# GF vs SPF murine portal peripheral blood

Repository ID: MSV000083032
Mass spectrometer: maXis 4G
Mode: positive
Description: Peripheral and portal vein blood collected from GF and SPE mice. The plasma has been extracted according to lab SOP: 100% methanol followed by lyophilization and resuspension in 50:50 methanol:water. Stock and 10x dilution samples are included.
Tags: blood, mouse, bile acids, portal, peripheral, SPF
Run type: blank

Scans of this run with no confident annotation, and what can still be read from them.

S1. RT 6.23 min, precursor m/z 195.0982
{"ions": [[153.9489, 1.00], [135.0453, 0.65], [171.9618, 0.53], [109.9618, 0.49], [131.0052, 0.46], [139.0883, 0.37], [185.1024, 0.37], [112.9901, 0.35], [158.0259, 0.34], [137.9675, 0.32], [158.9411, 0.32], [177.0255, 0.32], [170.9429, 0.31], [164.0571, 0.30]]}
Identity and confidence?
Precursor loses CH5N to 164.0571.

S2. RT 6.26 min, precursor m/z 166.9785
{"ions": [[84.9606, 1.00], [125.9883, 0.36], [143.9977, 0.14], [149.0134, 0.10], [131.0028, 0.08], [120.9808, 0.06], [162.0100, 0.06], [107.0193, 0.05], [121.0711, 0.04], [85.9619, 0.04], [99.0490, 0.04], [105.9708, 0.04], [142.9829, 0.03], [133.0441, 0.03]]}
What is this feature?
Likely iron adduct ion: FeC6H7O2+.

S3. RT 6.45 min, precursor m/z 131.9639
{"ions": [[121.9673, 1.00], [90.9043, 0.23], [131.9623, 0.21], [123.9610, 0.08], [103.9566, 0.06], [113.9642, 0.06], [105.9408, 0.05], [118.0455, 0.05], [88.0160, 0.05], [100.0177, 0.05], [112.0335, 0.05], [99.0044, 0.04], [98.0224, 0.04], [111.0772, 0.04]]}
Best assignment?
Reads as inorganic or metal-containing ion.

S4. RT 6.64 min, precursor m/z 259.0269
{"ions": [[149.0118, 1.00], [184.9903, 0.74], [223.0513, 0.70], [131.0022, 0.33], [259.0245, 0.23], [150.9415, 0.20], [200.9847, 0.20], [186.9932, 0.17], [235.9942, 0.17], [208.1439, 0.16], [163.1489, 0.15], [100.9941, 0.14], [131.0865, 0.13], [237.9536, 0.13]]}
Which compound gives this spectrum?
Precursor loses HCl to 223.0513.

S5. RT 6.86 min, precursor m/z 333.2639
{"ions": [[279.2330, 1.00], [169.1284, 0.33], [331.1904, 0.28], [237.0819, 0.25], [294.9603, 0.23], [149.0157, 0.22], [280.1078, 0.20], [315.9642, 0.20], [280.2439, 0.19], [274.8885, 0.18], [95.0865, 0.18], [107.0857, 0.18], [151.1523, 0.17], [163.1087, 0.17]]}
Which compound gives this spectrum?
Tentative composition C18H37O5+. This spectrum alone may not be enough to confirm it. Much of the strong signal is not assigned to this ion.

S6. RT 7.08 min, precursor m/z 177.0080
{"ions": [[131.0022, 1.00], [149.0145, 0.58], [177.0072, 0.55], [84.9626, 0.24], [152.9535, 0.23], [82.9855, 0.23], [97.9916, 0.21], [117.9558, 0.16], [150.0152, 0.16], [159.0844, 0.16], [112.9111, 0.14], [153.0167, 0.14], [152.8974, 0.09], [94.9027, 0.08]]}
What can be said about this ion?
Reads as metal adduct ion. A better scan would help confirm this.

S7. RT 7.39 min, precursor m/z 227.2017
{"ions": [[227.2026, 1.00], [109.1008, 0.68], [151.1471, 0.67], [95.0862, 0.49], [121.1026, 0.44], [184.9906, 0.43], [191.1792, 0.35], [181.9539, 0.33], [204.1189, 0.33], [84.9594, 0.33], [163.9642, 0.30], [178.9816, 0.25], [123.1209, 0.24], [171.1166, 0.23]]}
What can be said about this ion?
No annotation.

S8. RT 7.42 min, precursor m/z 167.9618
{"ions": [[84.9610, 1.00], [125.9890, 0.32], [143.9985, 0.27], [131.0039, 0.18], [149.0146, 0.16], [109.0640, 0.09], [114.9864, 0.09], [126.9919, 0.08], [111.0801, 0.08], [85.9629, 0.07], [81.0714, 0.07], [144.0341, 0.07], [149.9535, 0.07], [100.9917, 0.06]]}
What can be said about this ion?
Reads as inorganic or metal-containing ion.

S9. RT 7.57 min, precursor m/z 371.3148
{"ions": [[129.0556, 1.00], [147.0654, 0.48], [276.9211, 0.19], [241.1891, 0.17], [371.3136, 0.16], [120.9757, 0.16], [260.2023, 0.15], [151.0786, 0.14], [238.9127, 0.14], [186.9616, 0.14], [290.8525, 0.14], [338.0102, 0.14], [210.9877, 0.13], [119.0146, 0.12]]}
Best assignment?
Tentative composition C22H43O4+. Much of the strong signal is not assigned to this ion.

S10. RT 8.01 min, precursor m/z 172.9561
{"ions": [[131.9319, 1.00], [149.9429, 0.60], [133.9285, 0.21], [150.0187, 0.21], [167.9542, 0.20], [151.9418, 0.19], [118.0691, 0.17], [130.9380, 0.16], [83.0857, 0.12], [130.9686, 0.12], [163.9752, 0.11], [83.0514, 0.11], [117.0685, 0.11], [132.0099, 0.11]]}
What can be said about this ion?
Reads as inorganic or metal-containing ion.

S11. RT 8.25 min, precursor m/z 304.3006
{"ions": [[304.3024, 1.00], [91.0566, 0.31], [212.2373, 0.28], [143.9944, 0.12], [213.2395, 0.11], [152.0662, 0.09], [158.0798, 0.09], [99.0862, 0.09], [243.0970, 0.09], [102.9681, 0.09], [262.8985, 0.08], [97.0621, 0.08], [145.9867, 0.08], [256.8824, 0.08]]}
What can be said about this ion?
Tentative composition C21H38N+.

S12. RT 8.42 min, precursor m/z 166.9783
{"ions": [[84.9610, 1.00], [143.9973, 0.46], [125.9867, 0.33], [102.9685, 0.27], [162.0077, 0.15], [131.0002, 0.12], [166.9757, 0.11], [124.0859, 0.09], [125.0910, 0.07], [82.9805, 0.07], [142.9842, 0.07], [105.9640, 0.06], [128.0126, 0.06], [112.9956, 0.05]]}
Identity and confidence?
Likely iron adduct ion: FeC6H7O2+.

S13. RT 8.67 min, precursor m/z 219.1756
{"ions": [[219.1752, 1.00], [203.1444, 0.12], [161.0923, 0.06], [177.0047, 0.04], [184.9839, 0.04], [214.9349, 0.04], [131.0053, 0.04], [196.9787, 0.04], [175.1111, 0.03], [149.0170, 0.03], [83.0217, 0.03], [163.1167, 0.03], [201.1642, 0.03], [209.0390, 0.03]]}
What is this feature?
Unknown.

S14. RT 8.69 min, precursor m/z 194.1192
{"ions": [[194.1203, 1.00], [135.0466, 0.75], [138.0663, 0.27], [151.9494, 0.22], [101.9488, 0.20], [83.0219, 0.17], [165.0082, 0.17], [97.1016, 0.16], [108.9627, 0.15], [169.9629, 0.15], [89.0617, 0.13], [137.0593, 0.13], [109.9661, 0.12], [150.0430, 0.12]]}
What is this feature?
Precursor loses C3H9N to 135.0466.

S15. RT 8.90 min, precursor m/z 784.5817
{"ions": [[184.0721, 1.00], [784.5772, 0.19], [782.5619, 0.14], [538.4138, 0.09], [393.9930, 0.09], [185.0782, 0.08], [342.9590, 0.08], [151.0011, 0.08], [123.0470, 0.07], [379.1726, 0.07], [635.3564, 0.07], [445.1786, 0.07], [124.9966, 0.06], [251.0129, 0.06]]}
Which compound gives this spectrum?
Tentative composition C44H83NO8P+.

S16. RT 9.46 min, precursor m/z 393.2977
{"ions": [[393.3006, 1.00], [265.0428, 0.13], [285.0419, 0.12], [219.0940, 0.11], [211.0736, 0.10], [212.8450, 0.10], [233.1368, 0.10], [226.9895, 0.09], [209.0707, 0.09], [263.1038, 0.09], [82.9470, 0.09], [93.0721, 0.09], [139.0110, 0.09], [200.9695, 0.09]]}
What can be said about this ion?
Composition C22H42NaO4+; not identified further. Another ion of the same compound would help confirm this.

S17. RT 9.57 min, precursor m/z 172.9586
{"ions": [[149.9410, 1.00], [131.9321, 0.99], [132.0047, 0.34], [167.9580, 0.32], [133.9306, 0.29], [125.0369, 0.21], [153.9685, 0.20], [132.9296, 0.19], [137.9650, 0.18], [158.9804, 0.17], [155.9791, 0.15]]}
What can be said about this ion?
Reads as inorganic or metal-containing ion.

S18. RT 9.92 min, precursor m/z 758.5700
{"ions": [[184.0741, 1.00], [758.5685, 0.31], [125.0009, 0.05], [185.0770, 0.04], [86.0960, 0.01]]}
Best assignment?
Tentatively the lipid PC 34:2 (C42H80NO8P, [M+H]+).
Peak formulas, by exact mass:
  125.0009 C2H6O4P+
  184.0741 C5H15NO4P+
  758.5685 precursor

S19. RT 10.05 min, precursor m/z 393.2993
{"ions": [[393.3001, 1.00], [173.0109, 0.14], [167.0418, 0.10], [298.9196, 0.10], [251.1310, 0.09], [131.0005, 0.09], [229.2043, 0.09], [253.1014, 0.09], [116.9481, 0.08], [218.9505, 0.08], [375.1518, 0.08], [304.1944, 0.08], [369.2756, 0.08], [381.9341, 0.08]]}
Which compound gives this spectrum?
Tentative composition C22H42NaO4+. Another ion of the same compound would help confirm this.

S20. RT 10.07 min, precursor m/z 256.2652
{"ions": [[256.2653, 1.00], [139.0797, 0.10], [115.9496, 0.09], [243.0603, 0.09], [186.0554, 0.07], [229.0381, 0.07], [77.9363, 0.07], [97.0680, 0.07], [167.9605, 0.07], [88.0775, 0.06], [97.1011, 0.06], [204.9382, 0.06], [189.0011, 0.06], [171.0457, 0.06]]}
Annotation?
Tentative composition C16H34NO+. A better scan would help confirm this.

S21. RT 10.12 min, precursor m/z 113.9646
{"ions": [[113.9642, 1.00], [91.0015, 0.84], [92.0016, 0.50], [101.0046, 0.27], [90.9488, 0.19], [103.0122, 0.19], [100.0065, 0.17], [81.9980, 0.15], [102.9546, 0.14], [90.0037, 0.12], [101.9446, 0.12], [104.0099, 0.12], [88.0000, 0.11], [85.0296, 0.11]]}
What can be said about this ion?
No annotation.

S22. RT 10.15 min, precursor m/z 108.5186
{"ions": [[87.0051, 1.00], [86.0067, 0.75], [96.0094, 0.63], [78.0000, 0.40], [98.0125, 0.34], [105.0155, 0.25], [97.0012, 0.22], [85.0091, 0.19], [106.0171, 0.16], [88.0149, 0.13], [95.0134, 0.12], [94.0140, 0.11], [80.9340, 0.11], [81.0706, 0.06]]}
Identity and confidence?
No annotation.

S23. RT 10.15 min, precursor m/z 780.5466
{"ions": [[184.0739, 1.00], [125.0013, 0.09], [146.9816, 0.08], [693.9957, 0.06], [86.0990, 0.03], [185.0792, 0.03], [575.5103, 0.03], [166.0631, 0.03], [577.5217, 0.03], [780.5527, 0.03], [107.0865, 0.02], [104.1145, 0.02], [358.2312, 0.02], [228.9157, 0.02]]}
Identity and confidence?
Tentative composition C42H80NNaO8P+. Another ion of the same compound would help confirm this.

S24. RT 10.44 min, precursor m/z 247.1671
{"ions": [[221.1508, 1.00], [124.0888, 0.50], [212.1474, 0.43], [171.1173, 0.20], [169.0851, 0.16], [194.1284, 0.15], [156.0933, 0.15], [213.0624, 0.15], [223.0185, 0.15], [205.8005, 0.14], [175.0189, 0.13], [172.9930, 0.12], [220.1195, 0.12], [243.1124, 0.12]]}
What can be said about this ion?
Possibly a dimer of the ion at 124.0888.

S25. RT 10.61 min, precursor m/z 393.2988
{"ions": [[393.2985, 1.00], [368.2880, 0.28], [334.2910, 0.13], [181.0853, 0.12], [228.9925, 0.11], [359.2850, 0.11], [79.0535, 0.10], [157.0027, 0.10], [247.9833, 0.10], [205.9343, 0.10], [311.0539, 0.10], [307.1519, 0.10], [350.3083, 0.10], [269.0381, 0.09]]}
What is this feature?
Tentative composition C22H42NaO4+. Another ion of the same compound would help confirm this.

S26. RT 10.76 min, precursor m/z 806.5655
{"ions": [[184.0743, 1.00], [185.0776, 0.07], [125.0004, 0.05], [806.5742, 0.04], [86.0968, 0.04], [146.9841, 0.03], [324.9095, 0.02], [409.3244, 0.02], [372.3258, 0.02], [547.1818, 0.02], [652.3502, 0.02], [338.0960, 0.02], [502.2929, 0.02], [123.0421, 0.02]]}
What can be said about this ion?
Likely formula C46H80NO8P ([M+H]+, ion C46H81NO8P+). Likely class: Glycerophospholipids. A better scan would help confirm this.
Peak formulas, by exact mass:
  125.0004 C2H6O4P+
  184.0743 C5H15NO4P+
  806.5742 precursor

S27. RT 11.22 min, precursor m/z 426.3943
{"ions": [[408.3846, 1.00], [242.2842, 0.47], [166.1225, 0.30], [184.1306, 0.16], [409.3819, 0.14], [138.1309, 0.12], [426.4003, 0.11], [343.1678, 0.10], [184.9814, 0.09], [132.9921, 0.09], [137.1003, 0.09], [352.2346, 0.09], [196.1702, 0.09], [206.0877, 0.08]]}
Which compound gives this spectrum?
Composition C26H52NO3+; not identified further.

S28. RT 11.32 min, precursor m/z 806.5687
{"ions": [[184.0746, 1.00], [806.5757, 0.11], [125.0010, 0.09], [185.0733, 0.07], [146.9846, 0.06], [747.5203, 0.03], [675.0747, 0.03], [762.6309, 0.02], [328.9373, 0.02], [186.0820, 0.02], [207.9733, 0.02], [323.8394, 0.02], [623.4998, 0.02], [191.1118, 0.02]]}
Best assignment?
Likely formula C46H80NO8P ([M+H]+, ion C46H81NO8P+). Likely class: Glycerophospholipids.
Peak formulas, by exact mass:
  125.0010 C2H6O4P+
  146.9846 C4H4O4P+
  184.0746 C5H15NO4P+
  806.5757 precursor

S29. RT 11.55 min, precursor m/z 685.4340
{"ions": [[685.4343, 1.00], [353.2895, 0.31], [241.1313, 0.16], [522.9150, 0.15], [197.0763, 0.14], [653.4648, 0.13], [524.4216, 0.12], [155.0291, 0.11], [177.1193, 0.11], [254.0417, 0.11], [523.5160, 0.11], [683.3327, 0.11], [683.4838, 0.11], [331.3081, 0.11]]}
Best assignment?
Unknown.
